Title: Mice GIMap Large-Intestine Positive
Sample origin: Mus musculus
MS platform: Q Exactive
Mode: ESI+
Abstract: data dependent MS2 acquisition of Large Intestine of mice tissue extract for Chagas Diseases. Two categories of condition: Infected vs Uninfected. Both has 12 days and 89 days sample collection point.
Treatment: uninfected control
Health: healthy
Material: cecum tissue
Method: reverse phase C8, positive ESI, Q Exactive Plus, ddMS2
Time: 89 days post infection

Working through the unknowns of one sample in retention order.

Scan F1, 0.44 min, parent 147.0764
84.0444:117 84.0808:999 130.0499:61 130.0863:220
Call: The ion is C5H11N2O3+.

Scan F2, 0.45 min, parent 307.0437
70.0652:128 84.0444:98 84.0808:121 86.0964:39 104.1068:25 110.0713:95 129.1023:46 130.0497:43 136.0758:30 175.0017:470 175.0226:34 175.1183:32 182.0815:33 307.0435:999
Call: Likely Inosine, O=c1nc[nH]c2c1ncn2C1OC(CO)C(O)C1O (C10H12N4O5, [M+K]+). This ion alone may not settle the call. Estimated probability 0.73.
Peak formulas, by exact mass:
- 70.0652: C4H8N+
- 84.0444: C4H6NO+
- 84.0808: C5H10N+
- 110.0713: C5H8N3+
- 130.0497: C5H8NO3+
- 136.0758: C8H10NO+
- 175.0017: C5H4KN4O+
- 182.0815: C9H12NO3+
- 307.0435: C10H12KN4O5+ precursor

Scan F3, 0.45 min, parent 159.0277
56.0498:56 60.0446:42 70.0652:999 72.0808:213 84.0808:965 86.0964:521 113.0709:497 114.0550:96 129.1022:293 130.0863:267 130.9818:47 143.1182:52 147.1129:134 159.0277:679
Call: No confident formula. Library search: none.

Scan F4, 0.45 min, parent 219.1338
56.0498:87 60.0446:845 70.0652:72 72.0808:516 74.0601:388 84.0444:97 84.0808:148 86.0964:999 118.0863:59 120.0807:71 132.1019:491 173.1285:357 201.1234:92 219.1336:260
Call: Likely formula C9H18N2O4 ([M+H]+, ion C9H19N2O4+). Estimated probability 0.98.
Peak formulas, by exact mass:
- 56.0498: C3H6N+
- 60.0446: C2H6NO+
- 70.0652: C4H8N+
- 72.0808: C4H10N+
- 74.0601: C3H8NO+
- 84.0444: C4H6NO+
- 84.0808: C5H10N+
- 86.0964: C5H12N+
- 118.0863: C5H12NO2+
- 120.0807: C8H10N+ (CH9NO4 lost)
- 132.1019: C6H14NO2+ (C3H5NO2 lost)
- 173.1285: C8H17N2O2+ (CH2O2 lost)
- 201.1234: C9H17N2O3+ (H2O lost)
- 219.1336: C9H19N2O4+ precursor
Candidates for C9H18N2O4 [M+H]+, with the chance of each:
- Serylleucine, CC(C)CC(NC(=O)C(N)CO)C(=O)O (30%)
- Ser-Ile, CCC(C)C(NC(=O)C(N)CO)C(=O)O (13%)
- none of these (57%)

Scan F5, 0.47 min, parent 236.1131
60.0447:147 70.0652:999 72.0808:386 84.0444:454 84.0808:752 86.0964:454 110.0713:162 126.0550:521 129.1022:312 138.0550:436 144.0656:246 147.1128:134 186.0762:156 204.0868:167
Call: [M+H]+ of C9H17NO6; a weak lead is Methyl 2-acetamido-2-deoxy-glucopyranoside, COC1OC(CO)C(O)C(O)C1NC(C)=O or something close to it. Estimated probability 0.68.
Peak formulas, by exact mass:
- 60.0447: C2H6NO+
- 70.0652: C4H8N+
- 72.0808: C4H10N+
- 84.0444: C4H6NO+
- 84.0808: C5H10N+
- 86.0964: C5H12N+
- 126.0550: C6H8NO2+
- 138.0550: C7H8NO2+ (C2H10O4 lost)
- 144.0656: C6H10NO3+ (C3H8O3 lost)
- 186.0762: C8H12NO4+ (CH6O2 lost)
- 204.0868: C8H14NO5+ (CH4O lost)
Candidates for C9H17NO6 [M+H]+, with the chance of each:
- Methyl 2-acetamido-2-deoxy-glucopyranoside, COC1OC(CO)C(O)C(O)C1NC(C)=O (20%)
- COC1C(O)C(CO)OC(O)C1NC(C)=O (3%)
- none of these (77%)

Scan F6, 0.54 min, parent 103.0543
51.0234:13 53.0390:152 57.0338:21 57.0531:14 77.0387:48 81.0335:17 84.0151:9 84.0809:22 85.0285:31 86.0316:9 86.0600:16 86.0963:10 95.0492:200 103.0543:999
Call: Fragments with one fitting formula: 77.0387 C6H5+, 51.0234 C4H3+. No confident formula. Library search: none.

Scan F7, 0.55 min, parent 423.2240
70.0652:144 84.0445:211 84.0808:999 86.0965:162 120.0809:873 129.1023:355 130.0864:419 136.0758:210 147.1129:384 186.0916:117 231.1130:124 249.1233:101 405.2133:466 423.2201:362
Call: Likely glutamylphenylalanyllysine, NCCCCC(NC(=O)C(Cc1ccccc1)NC(=O)C(N)CCC(=O)O)C(=O)O or a close isomer (C20H30N4O6, [M+H]+). Estimated probability 0.71.
Peak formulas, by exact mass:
- 70.0652: C4H8N+
- 84.0445: C4H6NO+
- 84.0808: C5H10N+
- 86.0965: C5H12N+
- 120.0809: C8H10N+
- 129.1023: C6H13N2O+
- 130.0864: C6H12NO2+
- 136.0758: C8H10NO+
- 147.1129: C6H15N2O2+
- 186.0916: C12H12NO+
- 231.1130: C13H15N2O2+
- 249.1233: C13H17N2O3+
- 405.2133: C20H29N4O5+ (H2O lost)
- 423.2201: C20H31N4O6+ precursor
Candidates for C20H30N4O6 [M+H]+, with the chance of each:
- glutamylphenylalanyllysine, NCCCCC(NC(=O)C(Cc1ccccc1)NC(=O)C(N)CCC(=O)O)C(=O)O (71%)
- none of these (29%)

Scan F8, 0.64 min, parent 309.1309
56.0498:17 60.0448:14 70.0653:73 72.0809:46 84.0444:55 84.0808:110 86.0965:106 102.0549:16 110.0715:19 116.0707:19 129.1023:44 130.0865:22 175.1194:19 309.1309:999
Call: Fragments with one fitting formula: 130.0865 C6H12NO2+, 129.1023 C6H13N2O+, 116.0707 C5H10NO2+, 110.0715 C5H8N3+, 102.0549 C4H8NO2+, 86.0965 C5H12N+, 84.0808 C5H10N+, 84.0444 C4H6NO+, 72.0809 C4H10N+, 70.0653 C4H8N+, 60.0448 C2H6NO+, 56.0498 C3H6N+. Formula candidates: C12H17N6O4+ 0.32. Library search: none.

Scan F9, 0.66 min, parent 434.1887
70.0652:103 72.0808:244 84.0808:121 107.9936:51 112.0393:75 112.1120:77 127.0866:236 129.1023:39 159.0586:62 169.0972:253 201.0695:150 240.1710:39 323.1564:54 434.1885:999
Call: Likely formula C17H31N5O4S2 ([M+H]+, ion C17H32N5O4S2+). Estimated probability 0.84.
Peak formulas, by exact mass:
- 70.0652: C4H8N+
- 72.0808: C4H10N+
- 84.0808: C5H10N+
- 107.9936: C2H6NS2+
- 112.0393: C5H6NO2+
- 112.1120: C7H14N+
- 127.0866: C6H11N2O+
- 129.1023: C6H13N2O+
- 159.0586: C6H11N2OS+
- 169.0972: C8H13N2O2+
- 240.1710: C12H22N3O2+
- 323.1564: C12H27N4O2S2+
- 434.1885: C17H32N5O4S2+ precursor

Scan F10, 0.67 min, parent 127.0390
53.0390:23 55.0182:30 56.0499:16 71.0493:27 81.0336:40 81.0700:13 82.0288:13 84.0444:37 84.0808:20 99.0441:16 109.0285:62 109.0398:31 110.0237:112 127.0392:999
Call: Neutral losses: H2O to 109.0285, CO to 99.0441, CH2O2 to 81.0336, C2H2O3 to 53.0390. Fragments with one fitting formula: 109.0285 C6H5O2+, 99.0441 C5H7O2+, 82.0288 C4H4NO+, 81.0336 C5H5O+, 71.0493 C4H7O+, 55.0182 C3H3O+, 53.0390 C4H5+. No confident formula. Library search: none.

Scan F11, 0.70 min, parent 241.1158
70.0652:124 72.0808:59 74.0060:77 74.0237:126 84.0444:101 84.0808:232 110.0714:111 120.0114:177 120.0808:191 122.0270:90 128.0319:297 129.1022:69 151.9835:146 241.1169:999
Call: Likely formula C9H18N2O4 ([M+Na]+, ion C9H18N2NaO4+). A better scan would help confirm this. Estimated probability 0.84.
Peak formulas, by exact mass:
- 70.0652: C4H8N+
- 72.0808: C4H10N+
- 74.0237: C2H4NO2+
- 84.0444: C4H6NO+
- 84.0808: C5H10N+
- 120.0808: C8H10N+
- 128.0319: C3H7NNaO3+
- 129.1022: C6H13N2O+
- 241.1169: C9H18N2NaO4+ precursor

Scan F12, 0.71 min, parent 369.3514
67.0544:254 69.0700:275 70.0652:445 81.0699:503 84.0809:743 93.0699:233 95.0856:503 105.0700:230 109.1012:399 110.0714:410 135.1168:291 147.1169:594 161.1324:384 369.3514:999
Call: Fragments with one fitting formula: 161.1324 C12H17+, 147.1169 C11H15+, 135.1168 C10H15+, 110.0714 C5H8N3+, 109.1012 C8H13+, 105.0700 C8H9+, 95.0856 C7H11+, 93.0699 C7H9+, 84.0809 C5H10N+, 81.0699 C6H9+, 70.0652 C4H8N+, 69.0700 C5H9+, 67.0544 C5H7+. No confident formula. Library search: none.

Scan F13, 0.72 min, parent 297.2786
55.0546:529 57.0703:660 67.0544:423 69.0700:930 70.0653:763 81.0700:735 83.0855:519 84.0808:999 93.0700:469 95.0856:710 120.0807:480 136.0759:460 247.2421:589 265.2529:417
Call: Neutral losses: CH4O to 265.2529. Fragments with one fitting formula: 95.0856 C7H11+, 93.0700 C7H9+, 84.0808 C5H10N+, 83.0855 C6H11+, 81.0700 C6H9+, 70.0653 C4H8N+, 69.0700 C5H9+, 67.0544 C5H7+, 57.0703 C4H9+, 55.0546 C4H7+. No confident formula. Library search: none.

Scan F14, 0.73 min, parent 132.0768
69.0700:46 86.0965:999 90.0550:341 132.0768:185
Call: The ion is C4H10N3O2+. Some main peaks are unassigned, so the spectrum may be mixed.

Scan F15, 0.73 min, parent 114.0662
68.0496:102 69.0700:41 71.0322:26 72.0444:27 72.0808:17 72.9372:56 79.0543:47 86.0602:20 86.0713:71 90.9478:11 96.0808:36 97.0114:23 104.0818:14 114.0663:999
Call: The ion is C4H8N3O+.
